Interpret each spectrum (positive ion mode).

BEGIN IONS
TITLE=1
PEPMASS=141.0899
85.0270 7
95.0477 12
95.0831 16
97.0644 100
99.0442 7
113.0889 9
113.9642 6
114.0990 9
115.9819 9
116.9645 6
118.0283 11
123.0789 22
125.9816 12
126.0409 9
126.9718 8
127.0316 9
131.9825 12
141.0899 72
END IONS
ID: Precursor loses H2O to 123.0789, C2H6O to 95.0477. Small ions: 99.0442 C5H7O2+. tR 0.7 min.

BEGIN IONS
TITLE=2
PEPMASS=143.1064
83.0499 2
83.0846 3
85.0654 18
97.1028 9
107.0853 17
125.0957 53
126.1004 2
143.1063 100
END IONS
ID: Ion C8H15O2+, likely [M+H]+ of C8H14O2; structure open. Estimated probability 0.79. tR 0.9 min.
Peak assignments: 83.0499 C5H7O+ (loss of C3H8O); 83.0846 C6H11+ (loss of C2H4O2); 85.0654 C5H9O+ (loss of C3H6O); 107.0853 C8H11+ (loss of 2 H2O); 125.0957 C8H13O+ (loss of H2O); 143.1063 precursor

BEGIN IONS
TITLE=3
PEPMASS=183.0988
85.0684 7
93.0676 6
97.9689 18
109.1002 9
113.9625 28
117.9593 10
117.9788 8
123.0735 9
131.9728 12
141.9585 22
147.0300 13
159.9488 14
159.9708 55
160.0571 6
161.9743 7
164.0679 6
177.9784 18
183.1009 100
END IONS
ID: Likely inorganic or metal-containing ion. A better scan would help confirm this. Estimated probability 0.78. tR 0.9 min.

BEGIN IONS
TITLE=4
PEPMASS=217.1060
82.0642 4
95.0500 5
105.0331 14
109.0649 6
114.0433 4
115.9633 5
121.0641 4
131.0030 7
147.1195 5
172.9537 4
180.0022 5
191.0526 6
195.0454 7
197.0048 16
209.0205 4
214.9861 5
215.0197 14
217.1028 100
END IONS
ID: Small ions: 109.0649 C7H9O+, 82.0642 C5H8N+. tR 0.7 min.

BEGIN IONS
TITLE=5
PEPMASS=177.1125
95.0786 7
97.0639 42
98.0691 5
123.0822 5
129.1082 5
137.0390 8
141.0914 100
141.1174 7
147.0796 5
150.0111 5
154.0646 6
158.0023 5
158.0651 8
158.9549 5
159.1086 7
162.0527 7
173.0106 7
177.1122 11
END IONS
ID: Ion C8H17O4+, likely [M+H]+ of C8H16O4; structure open. Estimated probability 0.73. tR 0.7 min.
Peak assignments: 97.0639 C6H9O+ (loss of C2H8O3); 141.0914 C8H13O2+ (loss of 2 H2O); 177.1122 precursor
Structure candidates for C8H16O4 [M+H]+, most likely first: 2,3,5,6-tetramethyl-1,4-dioxane-2,5-diol, CC1OC(C)(O)C(C)OC1(C)O 0.17; 2,4,6-trimethyloxane-3,4,5-triol, CC1OC(C)C(O)C(C)(O)C1O 0.08; 2,2,6-trimethyloxane-3,4,5-triol, CC1OC(C)(C)C(O)C(O)C1O 0.04; something else 0.71

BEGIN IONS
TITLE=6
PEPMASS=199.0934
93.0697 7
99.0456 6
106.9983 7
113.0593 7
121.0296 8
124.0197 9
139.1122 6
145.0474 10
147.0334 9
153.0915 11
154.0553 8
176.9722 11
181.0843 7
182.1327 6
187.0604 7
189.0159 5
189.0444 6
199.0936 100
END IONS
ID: Tentative composition C8H16NaO4+. This ion alone may not settle the call. tR 0.7 min.

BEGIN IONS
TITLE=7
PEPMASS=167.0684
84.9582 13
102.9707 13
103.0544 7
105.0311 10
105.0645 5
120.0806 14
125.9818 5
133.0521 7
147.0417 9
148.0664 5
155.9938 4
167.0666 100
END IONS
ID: Likely inorganic or metal-containing ion. A better scan would help confirm this. Estimated probability 0.75. tR 0.6 min.

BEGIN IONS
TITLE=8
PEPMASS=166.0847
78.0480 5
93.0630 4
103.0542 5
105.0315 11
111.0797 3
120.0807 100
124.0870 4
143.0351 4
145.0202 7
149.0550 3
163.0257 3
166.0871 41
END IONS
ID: Small ions: 120.0807 C8H10N+, 103.0542 C8H7+. Possible markers: 120.0807 (phenylalanine immonium). tR 0.5 min.

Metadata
Organism: Homo sapiens
Acquired on: maXis
Preparation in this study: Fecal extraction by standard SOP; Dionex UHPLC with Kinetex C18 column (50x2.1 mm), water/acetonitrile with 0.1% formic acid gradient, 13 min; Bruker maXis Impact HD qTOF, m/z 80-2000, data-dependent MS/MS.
This injection: material: feces
Data set: Danone fermentation study
